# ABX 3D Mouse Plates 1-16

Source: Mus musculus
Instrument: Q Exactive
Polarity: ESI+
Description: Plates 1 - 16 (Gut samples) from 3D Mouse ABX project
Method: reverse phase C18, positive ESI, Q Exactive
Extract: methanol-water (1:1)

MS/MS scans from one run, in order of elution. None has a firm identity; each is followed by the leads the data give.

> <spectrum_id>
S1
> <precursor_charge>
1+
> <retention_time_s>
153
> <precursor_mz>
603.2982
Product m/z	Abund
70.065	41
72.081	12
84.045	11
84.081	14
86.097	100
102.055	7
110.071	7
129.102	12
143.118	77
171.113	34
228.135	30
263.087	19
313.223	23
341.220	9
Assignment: Fragment formulas: 143.118 C7H15N2O+, 86.097 C5H12N+, 70.065 C4H8N+. Ion formula probably C25H43N6O11+.

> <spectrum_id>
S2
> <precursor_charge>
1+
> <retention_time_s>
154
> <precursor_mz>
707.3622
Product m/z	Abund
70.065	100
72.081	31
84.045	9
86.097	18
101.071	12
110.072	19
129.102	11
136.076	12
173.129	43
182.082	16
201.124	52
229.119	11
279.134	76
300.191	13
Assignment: Ion formula probably C31H52N6NaO11+. This ion alone may not settle the call.

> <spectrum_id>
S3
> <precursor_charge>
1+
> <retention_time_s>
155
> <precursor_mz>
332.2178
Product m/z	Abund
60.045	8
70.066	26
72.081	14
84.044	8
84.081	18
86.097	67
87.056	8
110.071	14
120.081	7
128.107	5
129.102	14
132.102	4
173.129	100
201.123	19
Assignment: Peaks explained: 201.123 C9H17N2O3+, 173.129 C8H17N2O2+, 86.097 C5H12N+, 70.066 C4H8N+. Tentatively Ser-Ile-Leu, CCC(C)C(NC(=O)C(N)CO)C(=O)NC(CC(C)C)C(=O)O or a related isomer (C15H29N3O5, [M+H]+).
Structure candidates for C15H29N3O5 [M+H]+, most likely first: 0.16 Ser-Ile-Ile, CCC(C)C(NC(=O)C(NC(=O)C(N)CO)C(C)CC)C(=O)O; 0.10 Ser-Ile-Leu, CCC(C)C(NC(=O)C(N)CO)C(=O)NC(CC(C)C)C(=O)O; 0.04 Ser-Leu-Leu, CC(C)CC(NC(=O)C(CC(C)C)NC(=O)C(N)CO)C(=O)O; 0.04 Ser-Leu-Ile, CCC(C)C(NC(=O)C(CC(C)C)NC(=O)C(N)CO)C(=O)O; 0.66 other

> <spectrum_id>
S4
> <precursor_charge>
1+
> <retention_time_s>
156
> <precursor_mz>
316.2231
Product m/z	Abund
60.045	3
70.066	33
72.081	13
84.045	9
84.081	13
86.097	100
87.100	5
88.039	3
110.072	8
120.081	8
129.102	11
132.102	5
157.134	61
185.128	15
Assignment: Peaks explained: 157.134 C8H17N2O+, 86.097 C5H12N+. Tentatively Ala-Leu-Ile, CCC(C)C(NC(=O)C(CC(C)C)NC(=O)C(C)N)C(=O)O or a related isomer (C15H29N3O4, [M+H]+).

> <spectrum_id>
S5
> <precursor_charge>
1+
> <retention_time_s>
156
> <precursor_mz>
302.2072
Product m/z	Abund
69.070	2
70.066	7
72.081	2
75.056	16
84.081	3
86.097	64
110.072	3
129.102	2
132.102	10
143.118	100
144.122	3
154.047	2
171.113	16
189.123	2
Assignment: Peaks explained: 143.118 C7H15N2O+, 86.097 C5H12N+, 75.056 C2H7N2O+. Tentatively Gly-Leu-Ile, CCC(C)C(NC(=O)C(CC(C)C)NC(=O)CN)C(=O)O or a related isomer (C14H27N3O4, [M+H]+).
Structure candidates for C14H27N3O4 [M+H]+, most likely first: 0.17 Gly-Ile-Ile, CCC(C)C(NC(=O)C(NC(=O)CN)C(C)CC)C(=O)O; 0.05 Gly-Leu-Ile, CCC(C)C(NC(=O)C(CC(C)C)NC(=O)CN)C(=O)O; 0.04 Gly-Ile-Leu, CCC(C)C(NC(=O)CN)C(=O)NC(CC(C)C)C(=O)O; 0.74 other

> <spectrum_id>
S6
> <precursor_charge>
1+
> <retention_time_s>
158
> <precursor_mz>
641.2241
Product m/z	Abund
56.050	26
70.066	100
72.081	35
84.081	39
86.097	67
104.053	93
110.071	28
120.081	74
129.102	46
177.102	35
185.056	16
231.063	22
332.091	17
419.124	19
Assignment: Main product ions: 120.081 C8H10N+, 104.053 C4H10NS+, 70.066 C4H8N+. Likely formula C26H36N6O11S ([M+H]+, ion C26H37N6O11S+).
Structure candidates for C26H36N6O11S [M+H]+, most likely first: 0.17 CSCCC(NC(=O)C(CC(=O)O)NC(=O)C(N)CC(=O)O)C(=O)NCC(=O)NC(Cc1ccccc1)C(=O)NCC(=O)O (in silico); 0.83 other

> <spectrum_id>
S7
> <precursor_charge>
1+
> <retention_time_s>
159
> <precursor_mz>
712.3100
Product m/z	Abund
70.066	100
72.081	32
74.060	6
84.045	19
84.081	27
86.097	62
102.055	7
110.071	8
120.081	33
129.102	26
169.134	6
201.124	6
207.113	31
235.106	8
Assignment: By mass alone: 120.081 C8H10N+, 110.071 C5H8N3+, 102.055 C4H8NO2+, 86.097 C5H12N+, 84.081 C5H10N+, 84.045 C4H6NO+, 72.081 C4H10N+, 70.066 C4H8N+.

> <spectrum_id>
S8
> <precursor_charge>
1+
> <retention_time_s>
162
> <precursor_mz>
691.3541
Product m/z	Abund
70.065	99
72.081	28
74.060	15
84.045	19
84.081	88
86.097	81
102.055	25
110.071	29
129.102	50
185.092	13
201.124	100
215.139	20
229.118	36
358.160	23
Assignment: Peaks explained: 201.124 C9H17N2O3+, 84.081 C5H10N+, 70.065 C4H8N+. Likely formula C29H50N6O13 ([M+H]+, ion C29H51N6O13+).

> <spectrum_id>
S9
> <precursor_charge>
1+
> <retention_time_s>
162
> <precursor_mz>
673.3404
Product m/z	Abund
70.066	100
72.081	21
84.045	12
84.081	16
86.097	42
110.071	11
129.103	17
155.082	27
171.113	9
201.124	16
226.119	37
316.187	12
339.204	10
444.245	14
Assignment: By mass alone: 171.113 C8H15N2O2+, 155.082 C7H11N2O2+, 110.071 C5H8N3+, 86.097 C5H12N+, 84.081 C5H10N+, 84.045 C4H6NO+, 72.081 C4H10N+, 70.066 C4H8N+.

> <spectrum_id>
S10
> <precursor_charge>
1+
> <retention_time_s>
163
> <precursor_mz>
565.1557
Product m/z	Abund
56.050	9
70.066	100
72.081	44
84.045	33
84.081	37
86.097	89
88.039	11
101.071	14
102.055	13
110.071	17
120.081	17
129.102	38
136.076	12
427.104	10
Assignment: By mass alone: 120.081 C8H10N+, 110.071 C5H8N3+, 101.071 C4H9N2O+, 86.097 C5H12N+, 84.081 C5H10N+, 84.045 C4H6NO+, 72.081 C4H10N+, 70.066 C4H8N+.

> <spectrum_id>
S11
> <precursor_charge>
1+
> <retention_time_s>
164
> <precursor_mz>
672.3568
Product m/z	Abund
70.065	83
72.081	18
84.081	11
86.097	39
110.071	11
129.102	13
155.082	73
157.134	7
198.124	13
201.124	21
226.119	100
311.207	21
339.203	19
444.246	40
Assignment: Fragments: 226.119 C10H16N3O3+, 155.082 C7H11N2O2+, 70.065 C4H8N+. Ion formula probably C29H50N7O11+.

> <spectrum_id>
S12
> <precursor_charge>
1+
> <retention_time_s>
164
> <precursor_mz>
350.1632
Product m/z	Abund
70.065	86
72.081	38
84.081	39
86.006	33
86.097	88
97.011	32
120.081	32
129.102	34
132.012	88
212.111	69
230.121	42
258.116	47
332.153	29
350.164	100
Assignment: Assigned ions: 132.012 C4H6NO2S+, 86.097 C5H12N+. Likely formula C15H27NO6S ([M+H]+, ion C15H28NO6S+).
Structure candidates for C15H27NO6S [M+H]+, most likely first: 0.21 O=C(CCCCCCCC1NC(C(=O)O)CS1)OCC(O)CO (in silico); 0.79 other

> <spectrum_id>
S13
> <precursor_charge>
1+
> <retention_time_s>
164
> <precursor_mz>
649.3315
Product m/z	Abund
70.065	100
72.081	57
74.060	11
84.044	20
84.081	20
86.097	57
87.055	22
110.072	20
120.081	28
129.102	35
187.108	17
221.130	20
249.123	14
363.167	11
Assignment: Likely formula C29H44N8O9 ([M+H]+, ion C29H45N8O9+). A better scan would help confirm this.

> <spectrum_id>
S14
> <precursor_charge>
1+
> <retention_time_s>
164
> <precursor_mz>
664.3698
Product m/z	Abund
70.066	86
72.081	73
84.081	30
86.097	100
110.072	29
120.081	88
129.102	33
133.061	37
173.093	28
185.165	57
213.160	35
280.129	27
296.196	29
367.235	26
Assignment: Assigned ions: 120.081 C8H10N+, 86.097 C5H12N+, 72.081 C4H10N+, 70.066 C4H8N+. Likely formula C31H49N7O9 ([M+H]+, ion C31H50N7O9+).

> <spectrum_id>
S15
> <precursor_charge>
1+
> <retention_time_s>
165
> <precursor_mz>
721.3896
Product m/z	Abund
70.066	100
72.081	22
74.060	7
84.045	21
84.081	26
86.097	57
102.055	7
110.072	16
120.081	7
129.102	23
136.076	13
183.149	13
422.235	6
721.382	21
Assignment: By mass alone: 136.076 C8H10NO+, 120.081 C8H10N+, 110.072 C5H8N3+, 86.097 C5H12N+, 84.081 C5H10N+, 84.045 C4H6NO+, 72.081 C4H10N+, 70.066 C4H8N+.

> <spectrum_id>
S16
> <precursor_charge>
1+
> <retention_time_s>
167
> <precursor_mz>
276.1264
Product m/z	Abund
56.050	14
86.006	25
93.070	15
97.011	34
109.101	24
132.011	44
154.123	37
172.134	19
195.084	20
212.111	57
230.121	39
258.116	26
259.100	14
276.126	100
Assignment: Fragment formulas: 230.121 C11H20NO2S+, 212.111 C11H18NOS+, 132.011 C4H6NO2S+. [M+H]+ of C12H21NO4S; best candidate, uncertain: 2-(7-carboxyheptyl)-1,3-thiazolidine-4-carboxylic acid, O=C(O)CCCCCCCC1NC(C(=O)O)CS1.
Structure candidates for C12H21NO4S [M+H]+, most likely first: 0.68 2-(7-carboxyheptyl)-1,3-thiazolidine-4-carboxylic acid, O=C(O)CCCCCCCC1NC(C(=O)O)CS1; 0.32 other

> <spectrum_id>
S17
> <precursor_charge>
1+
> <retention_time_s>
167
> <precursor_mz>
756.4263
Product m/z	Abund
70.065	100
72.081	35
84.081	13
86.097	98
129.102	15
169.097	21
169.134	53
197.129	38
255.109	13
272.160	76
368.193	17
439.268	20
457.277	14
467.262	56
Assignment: By mass alone: 86.097 C5H12N+, 84.081 C5H10N+, 72.081 C4H10N+, 70.065 C4H8N+.

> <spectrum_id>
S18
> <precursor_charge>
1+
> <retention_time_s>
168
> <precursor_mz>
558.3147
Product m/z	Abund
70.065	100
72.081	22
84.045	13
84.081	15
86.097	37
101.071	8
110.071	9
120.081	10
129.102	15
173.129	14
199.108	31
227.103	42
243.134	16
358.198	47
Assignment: Assigned ions: 358.198 C16H28N3O6+, 227.103 C10H15N2O4+, 86.097 C5H12N+, 70.065 C4H8N+. Likely formula C25H43N5O9 ([M+H]+, ion C25H44N5O9+).

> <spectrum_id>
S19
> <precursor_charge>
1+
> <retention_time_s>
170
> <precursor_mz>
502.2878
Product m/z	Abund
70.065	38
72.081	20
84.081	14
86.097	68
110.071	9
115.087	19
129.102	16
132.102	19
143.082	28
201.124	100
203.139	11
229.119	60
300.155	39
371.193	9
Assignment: Fragments: 300.155 C13H22N3O5+, 229.119 C10H17N2O4+, 201.124 C9H17N2O3+, 143.082 C6H11N2O2+, 86.097 C5H12N+, 70.065 C4H8N+. Likely formula C22H39N5O8 ([M+H]+, ion C22H40N5O8+).

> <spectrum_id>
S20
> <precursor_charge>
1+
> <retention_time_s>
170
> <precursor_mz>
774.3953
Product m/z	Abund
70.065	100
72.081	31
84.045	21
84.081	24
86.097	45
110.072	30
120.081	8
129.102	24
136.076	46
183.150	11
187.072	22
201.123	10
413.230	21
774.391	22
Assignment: By mass alone: 136.076 C8H10NO+, 120.081 C8H10N+, 110.072 C5H8N3+, 86.097 C5H12N+, 84.081 C5H10N+, 84.045 C4H6NO+, 72.081 C4H10N+, 70.065 C4H8N+.

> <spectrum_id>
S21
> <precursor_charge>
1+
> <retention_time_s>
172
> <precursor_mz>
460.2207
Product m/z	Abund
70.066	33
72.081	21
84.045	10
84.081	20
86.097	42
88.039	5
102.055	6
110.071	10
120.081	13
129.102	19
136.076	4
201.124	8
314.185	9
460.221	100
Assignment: Fragment formulas: 86.097 C5H12N+, 84.081 C5H10N+, 72.081 C4H10N+, 70.066 C4H8N+. Likely formula C25H31N3O4 ([M+Na]+, ion C25H31N3NaO4+).
Structure candidates for C25H31N3O4 [M+Na]+, most likely first: 0.14 Dicoumaroyl Spermidine, O=C(C=Cc1ccc(O)cc1)NCCCCNCCCNC(=O)C=Cc1ccc(O)cc1; 0.13 O=C1CC(c2ccc(O)cc2)NCCCN(C(=O)C=Cc2ccc(O)cc2)CCCCN1; 0.08 Lunarine, O=C1CCC23C=CC(=O)NCCCCNCCCNC(=O)C=Cc4ccc(c2c4)OC3C1; 0.65 other

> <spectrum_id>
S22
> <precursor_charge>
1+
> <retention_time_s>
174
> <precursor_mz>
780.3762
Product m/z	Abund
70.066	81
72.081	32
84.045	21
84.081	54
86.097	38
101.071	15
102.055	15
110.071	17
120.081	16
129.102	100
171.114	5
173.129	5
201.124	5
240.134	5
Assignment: By mass alone: 120.081 C8H10N+, 110.071 C5H8N3+, 102.055 C4H8NO2+, 86.097 C5H12N+, 84.081 C5H10N+, 84.045 C4H6NO+, 72.081 C4H10N+, 70.066 C4H8N+.

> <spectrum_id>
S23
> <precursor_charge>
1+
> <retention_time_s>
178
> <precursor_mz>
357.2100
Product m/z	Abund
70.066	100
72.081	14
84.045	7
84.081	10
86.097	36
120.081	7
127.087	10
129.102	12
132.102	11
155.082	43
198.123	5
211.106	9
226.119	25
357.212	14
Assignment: By mass alone: 155.082 C7H11N2O2+, 132.102 C6H14NO2+, 120.081 C8H10N+, 86.097 C5H12N+, 84.081 C5H10N+, 84.045 C4H6NO+, 72.081 C4H10N+, 70.066 C4H8N+.

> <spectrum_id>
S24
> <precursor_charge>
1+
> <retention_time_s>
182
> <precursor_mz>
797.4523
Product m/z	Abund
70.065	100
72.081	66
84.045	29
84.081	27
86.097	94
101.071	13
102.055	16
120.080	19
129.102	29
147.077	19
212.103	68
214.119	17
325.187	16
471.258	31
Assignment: Fragments: 86.097 C5H12N+, 70.065 C4H8N+. Likely formula C35H60N10O11 ([M+H]+, ion C35H61N10O11+).

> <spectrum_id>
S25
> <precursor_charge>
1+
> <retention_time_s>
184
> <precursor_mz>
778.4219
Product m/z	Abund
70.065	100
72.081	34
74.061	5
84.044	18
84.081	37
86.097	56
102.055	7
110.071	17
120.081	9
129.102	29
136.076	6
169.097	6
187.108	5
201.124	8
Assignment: By mass alone: 120.081 C8H10N+, 110.071 C5H8N3+, 102.055 C4H8NO2+, 86.097 C5H12N+, 84.081 C5H10N+, 84.044 C4H6NO+, 72.081 C4H10N+, 70.065 C4H8N+.

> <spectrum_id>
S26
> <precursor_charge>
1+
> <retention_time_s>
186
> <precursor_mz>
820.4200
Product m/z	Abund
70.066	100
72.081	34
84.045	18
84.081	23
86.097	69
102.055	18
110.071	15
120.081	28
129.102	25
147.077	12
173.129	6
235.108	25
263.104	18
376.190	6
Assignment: By mass alone: 120.081 C8H10N+, 110.071 C5H8N3+, 102.055 C4H8NO2+, 86.097 C5H12N+, 84.081 C5H10N+, 84.045 C4H6NO+, 72.081 C4H10N+, 70.066 C4H8N+.

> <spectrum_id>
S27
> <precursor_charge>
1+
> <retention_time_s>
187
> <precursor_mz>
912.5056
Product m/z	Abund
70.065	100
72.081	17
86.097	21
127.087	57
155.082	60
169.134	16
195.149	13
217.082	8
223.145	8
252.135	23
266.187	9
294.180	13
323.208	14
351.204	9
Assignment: By mass alone: 169.134 C9H17N2O+, 155.082 C7H11N2O2+, 127.087 C6H11N2O+, 86.097 C5H12N+, 72.081 C4H10N+, 70.065 C4H8N+.

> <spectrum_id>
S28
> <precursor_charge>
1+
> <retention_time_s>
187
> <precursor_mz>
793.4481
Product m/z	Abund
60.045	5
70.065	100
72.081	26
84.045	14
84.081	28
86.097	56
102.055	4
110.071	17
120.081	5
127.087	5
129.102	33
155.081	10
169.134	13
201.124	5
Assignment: By mass alone: 120.081 C8H10N+, 110.071 C5H8N3+, 86.097 C5H12N+, 84.081 C5H10N+, 84.045 C4H6NO+, 72.081 C4H10N+, 70.065 C4H8N+, 60.045 C2H6NO+.

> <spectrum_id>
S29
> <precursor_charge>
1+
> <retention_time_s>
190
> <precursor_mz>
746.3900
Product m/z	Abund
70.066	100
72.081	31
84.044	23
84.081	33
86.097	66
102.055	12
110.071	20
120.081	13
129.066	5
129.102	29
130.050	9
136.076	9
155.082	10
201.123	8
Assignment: By mass alone: 120.081 C8H10N+, 110.071 C5H8N3+, 102.055 C4H8NO2+, 86.097 C5H12N+, 84.081 C5H10N+, 84.044 C4H6NO+, 72.081 C4H10N+, 70.066 C4H8N+.
